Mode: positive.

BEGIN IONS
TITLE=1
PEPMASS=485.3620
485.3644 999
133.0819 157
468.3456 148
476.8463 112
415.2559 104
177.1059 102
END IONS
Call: Tentative composition C31H49O4+. Eluted at 2.3 min.

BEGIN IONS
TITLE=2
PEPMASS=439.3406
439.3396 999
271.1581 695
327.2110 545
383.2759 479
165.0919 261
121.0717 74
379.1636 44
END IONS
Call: Composition C26H47O5+; not identified further. This ion alone may not settle the call. Eluted at 2.4 min.

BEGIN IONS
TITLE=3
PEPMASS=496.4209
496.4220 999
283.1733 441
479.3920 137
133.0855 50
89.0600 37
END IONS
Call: Ion C26H58NO7+, likely [M+NH4]+ of C26H54O7; structure open. Eluted at 2.4 min.

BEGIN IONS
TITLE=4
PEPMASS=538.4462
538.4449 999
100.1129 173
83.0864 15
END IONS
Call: By mass alone: 100.1129 C6H14N+, 83.0864 C6H11+. Candidate ion formulas, none certain: C32H60NO5+, score 0.70. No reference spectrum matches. Eluted at 2.4 min.

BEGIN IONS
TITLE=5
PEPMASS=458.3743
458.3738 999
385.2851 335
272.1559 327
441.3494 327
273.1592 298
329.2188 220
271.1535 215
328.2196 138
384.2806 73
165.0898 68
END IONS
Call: Mass differences fit NH3 to 441.3494. No confident formula. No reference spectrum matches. Eluted at 2.5 min.

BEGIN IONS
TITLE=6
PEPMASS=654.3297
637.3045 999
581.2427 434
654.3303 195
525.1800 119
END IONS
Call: Tentatively CC(C)(C)c1ccc(OP2(=O)OCC3(CO2)COP(=O)(Oc2ccc(C(C)(C)C)cc2C(C)(C)C)OC3)c(C(C)(C)C)c1 (C33H50O8P2, [M+NH4]+). Eluted at 2.5 min.
Peak assignments: 654.3303: C33H54NO8P2+ (precursor) | 637.3045: C33H51O8P2+ (NH3 lost) | 581.2427: C29H43O8P2+ (C4H11N lost) | 525.1800: C25H35O8P2+ (C8H19N lost)
Chance of each structure for C33H50O8P2 [M+NH4]+: CC(C)(C)c1ccc(OP2(=O)OCC3(CO2)COP(=O)(Oc2ccc(C(C)(C)C)cc2C(C)(C)C)OC3)c(C(C)(C)C)c1 63% | none of these 37%

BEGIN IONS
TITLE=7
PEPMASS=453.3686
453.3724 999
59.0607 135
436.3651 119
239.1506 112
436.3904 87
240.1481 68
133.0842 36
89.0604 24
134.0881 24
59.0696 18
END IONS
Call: By mass alone: 89.0604 C4H9O2+, 59.0607 C2H7N2+. Possible markers: 89.0604 (polyethylene glycol unit). No confident formula. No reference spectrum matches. Eluted at 2.6 min.

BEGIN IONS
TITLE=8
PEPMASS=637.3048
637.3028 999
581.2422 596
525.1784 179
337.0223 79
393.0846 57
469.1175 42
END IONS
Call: Tentative composition C33H51O8P2+. This ion alone may not settle the call. Eluted at 2.6 min.
Peak assignments: 637.3028: C33H51O8P2+ (precursor) | 581.2422: C29H43O8P2+ (C4H8 lost) | 525.1784: C25H35O8P2+ (C8H16 lost) | 469.1175: C21H27O8P2+ (C12H24 lost) | 393.0846: C15H23O8P2+

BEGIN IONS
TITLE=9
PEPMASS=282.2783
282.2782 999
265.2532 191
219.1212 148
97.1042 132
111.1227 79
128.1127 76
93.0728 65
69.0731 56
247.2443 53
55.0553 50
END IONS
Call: Tentative composition C18H36NO+. Eluted at 2.7 min.

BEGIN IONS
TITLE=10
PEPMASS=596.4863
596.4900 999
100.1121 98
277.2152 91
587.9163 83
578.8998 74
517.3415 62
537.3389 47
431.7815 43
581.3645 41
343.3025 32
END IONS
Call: By mass alone: 100.1121 C6H14N+. No confident formula. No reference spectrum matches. Eluted at 2.7 min.

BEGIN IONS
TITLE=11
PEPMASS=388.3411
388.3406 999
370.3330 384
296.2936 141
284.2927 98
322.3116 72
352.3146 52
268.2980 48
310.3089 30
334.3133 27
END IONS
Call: Ion C22H46NO4+, likely [M+H]+ of C22H45NO4; structure open. Eluted at 2.7 min.
Peak assignments: 388.3406: C22H46NO4+ (precursor) | 370.3330: C22H44NO3+ (H2O lost) | 322.3116: C21H40NO+ (CH6O3 lost) | 310.3089: C20H40NO+ (C2H6O3 lost) | 296.2936: C19H38NO+ (C3H8O3 lost)

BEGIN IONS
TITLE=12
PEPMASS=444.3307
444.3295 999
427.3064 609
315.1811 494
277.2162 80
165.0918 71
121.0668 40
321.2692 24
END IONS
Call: Tentatively CC(C)(C)CC(C)(C)c1ccc(OCCOCCOCCOCCOCCO)cc1 or a related isomer (C24H42O6, [M+NH4]+). Eluted at 2.7 min.
Peak assignments: 444.3295: C24H46NO6+ (precursor) | 427.3064: C24H43O6+ (NH3 lost) | 315.1811: C16H27O6+ (C8H19N lost) | 165.0918: C10H13O2+
Chance of each structure for C24H42O6 [M+NH4]+: CC(C)(C)CC(C)(C)c1ccc(OCCOCCOCCOCCOCCO)cc1 42% | CCCCCC(C)(C)c1ccc(OCCOCCOCCOCCOCCO)cc1 5% | none of these 53%

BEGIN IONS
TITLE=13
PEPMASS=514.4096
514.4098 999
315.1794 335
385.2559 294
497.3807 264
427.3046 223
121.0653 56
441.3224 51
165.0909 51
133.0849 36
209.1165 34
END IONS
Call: Ion C29H56NO6+, likely [M+NH4]+ of C29H52O6; structure open. Class: Benzene and substituted derivatives. Eluted at 2.7 min.
Peak assignments: 514.4098: C29H56NO6+ (precursor) | 441.3224: C25H45O6+ (C4H11N lost) | 427.3046: C24H43O6+ (C5H13N lost) | 315.1794: C16H27O6+ (C13H29N lost) | 209.1165: C12H17O3+ | 165.0909: C10H13O2+ | 121.0653: C8H9O+

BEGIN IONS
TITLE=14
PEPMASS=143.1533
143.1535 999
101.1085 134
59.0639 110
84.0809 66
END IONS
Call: Ion C8H19N2+, likely [M+H]+ of C8H18N2; structure open. Eluted at 2.8 min.

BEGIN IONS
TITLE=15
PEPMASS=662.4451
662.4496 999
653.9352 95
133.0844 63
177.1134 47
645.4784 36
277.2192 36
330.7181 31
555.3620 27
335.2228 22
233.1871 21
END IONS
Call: No confident formula. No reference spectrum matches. Eluted at 2.8 min.

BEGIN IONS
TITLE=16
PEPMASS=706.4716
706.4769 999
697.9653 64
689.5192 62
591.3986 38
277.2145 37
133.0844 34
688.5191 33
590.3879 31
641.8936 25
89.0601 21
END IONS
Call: Tentative composition C36H68NO12+. The call may need more than this one scan. Eluted at 2.8 min.

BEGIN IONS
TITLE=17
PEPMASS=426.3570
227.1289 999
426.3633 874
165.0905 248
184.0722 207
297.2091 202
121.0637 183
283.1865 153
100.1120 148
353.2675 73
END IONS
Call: Candidate ion formulas, none certain: C25H48NO4+, score 0.62. Top candidate: [M+H]+ of C25H47NO4. Under C25H48NO4+: assigned ions: 353.2675 C21H37O4+, 227.1289 C12H19O4+, 165.0905 C10H13O2+, 100.1120 C6H14N+. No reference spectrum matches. Eluted at 2.8 min.

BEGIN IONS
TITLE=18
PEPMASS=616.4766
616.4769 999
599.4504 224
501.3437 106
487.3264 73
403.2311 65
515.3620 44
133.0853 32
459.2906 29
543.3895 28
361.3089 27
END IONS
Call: Ion C34H66NO8+, likely [M+NH4]+ of C34H62O8; structure open. Class: Benzene and substituted derivatives. Eluted at 2.9 min.
Peak assignments: 616.4769: C34H66NO8+ (precursor) | 599.4504: C34H63O8+ (NH3 lost) | 543.3895: C30H55O8+ (C4H11N lost) | 501.3437: C27H49O8+ (C7H17N lost) | 487.3264: C26H47O8+ (C8H19N lost) | 403.2311: C20H35O8+

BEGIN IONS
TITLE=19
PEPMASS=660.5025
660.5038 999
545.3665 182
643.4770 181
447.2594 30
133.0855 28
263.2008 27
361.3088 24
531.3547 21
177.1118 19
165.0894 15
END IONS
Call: Ion C36H70NO9+, likely [M+NH4]+ of C36H66O9; structure open. Eluted at 2.9 min.
Peak assignments: 660.5038: C36H70NO9+ (precursor) | 643.4770: C36H67O9+ (NH3 lost) | 545.3665: C29H53O9+ (C7H17N lost) | 531.3547: C28H51O9+ (C8H19N lost) | 447.2594: C22H39O9+ | 361.3088: C24H41O2+ | 263.2008: C17H27O2+

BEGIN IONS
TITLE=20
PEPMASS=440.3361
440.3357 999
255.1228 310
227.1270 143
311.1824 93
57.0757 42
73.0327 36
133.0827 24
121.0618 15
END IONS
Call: Candidate ion formulas, none certain: C25H46NO5+, score 0.49. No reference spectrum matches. Eluted at 2.9 min.

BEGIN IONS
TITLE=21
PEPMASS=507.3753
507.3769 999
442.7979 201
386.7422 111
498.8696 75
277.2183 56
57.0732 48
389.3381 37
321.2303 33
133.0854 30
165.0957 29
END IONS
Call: No confident formula. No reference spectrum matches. Eluted at 2.9 min.

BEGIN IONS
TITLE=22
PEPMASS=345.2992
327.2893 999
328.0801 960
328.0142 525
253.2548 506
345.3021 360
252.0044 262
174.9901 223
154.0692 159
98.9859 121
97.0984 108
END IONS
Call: Composition C20H41O4+; not identified further. This scan alone may not settle the call. Eluted at 3.0 min.

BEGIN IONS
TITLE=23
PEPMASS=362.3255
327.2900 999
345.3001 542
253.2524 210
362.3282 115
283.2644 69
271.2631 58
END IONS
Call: Likely the lipid MG 17:0 (C20H40O4, [M+NH4]+). Eluted at 3.1 min.
Peak assignments: 362.3282: C20H44NO4+ (precursor) | 345.3001: C20H41O4+ (NH3 lost) | 327.2900: C20H39O3+ (H2O + NH3 lost) | 283.2644: C18H35O2+ (C2H9NO2 lost) | 271.2631: C17H35O2+ (C3H9NO2 lost) | 253.2524: C17H33O+ (C3H11NO3 lost)

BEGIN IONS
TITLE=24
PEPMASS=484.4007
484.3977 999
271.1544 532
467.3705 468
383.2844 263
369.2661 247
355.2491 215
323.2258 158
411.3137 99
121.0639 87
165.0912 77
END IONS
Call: Ion C28H54NO5+, likely [M+NH4]+ of C28H50O5; structure open. Eluted at 3.1 min.
Peak assignments: 484.3977: C28H54NO5+ (precursor) | 369.2661: C21H37O5+ (C7H17N lost) | 355.2491: C20H35O5+ (C8H19N lost) | 271.1544: C14H23O5+ | 165.0912: C10H13O2+ | 121.0639: C8H9O+

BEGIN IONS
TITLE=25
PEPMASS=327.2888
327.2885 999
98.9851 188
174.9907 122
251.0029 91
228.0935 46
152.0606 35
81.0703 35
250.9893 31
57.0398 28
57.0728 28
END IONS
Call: Tentative composition C20H39O3+. This ion alone may not settle the call. Eluted at 3.2 min.

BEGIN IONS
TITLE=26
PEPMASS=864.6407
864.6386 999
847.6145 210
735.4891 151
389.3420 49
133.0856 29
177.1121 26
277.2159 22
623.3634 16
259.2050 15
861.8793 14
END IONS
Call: Ion C46H90NO13+, likely [M+NH4]+ of C46H86O13; structure open. Eluted at 3.2 min.
Peak assignments: 864.6386: C46H90NO13+ (precursor) | 847.6145: C46H87O13+ (NH3 lost) | 735.4891: C38H71O13+ (C8H19N lost) | 623.3634: C30H55O13+ | 389.3420: C26H45O2+ | 277.2159: C18H29O2+ | 259.2050: C18H27O+
Chance of each structure for C46H86O13 [M+NH4]+: CC(C)(C)CC(C)(C)c1ccc(OCCOCCOCCOCCOCCOCCOCCOCCOCCOCCOCCOCCO)c(C(C)(C)CC(C)(C)C)c1 (in silico) 19% | none of these 81%

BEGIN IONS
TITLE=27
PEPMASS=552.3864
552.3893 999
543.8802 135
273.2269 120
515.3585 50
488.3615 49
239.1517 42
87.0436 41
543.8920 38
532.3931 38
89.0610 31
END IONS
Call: By mass alone: 87.0436 C4H7O2+. No confident formula. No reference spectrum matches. Eluted at 3.2 min.

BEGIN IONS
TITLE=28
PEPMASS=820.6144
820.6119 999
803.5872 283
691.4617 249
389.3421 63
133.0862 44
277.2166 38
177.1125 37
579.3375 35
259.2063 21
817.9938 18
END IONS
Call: Ion C44H86NO12+, likely [M+NH4]+ of C44H82O12; structure open. Eluted at 3.2 min.
Peak assignments: 820.6119: C44H86NO12+ (precursor) | 803.5872: C44H83O12+ (NH3 lost) | 691.4617: C36H67O12+ (C8H19N lost) | 579.3375: C28H51O12+ | 389.3421: C26H45O2+ | 277.2166: C18H29O2+ | 259.2063: C18H27O+
Chance of each structure for C44H82O12 [M+NH4]+: CC(C)(C)CC(C)(C)c1ccc(OCCOCCOCCOCCOCCOCCOCCOCCOCCOCCOCCO)c(C(C)(C)CC(C)(C)C)c1 (in silico) 15% | none of these 85%

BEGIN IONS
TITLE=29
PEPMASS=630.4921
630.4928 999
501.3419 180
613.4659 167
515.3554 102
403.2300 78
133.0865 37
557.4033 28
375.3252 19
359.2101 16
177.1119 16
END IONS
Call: Ion C35H68NO8+, likely [M+NH4]+ of C35H64O8; structure open. Eluted at 3.2 min.
Peak assignments: 630.4928: C35H68NO8+ (precursor) | 613.4659: C35H65O8+ (NH3 lost) | 557.4033: C31H57O8+ (C4H11N lost) | 515.3554: C28H51O8+ (C7H17N lost) | 501.3419: C27H49O8+ (C8H19N lost)

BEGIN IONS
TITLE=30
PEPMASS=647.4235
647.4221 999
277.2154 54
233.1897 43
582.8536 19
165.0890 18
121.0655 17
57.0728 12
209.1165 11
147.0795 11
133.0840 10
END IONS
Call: By mass alone: 121.0655 C8H9O+. No confident formula. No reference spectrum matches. Eluted at 3.2 min.

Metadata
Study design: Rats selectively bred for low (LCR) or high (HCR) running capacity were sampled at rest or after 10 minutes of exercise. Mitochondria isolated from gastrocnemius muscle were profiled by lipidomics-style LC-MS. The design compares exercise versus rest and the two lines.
Run type: pooled QC
Method: positive mode
Project: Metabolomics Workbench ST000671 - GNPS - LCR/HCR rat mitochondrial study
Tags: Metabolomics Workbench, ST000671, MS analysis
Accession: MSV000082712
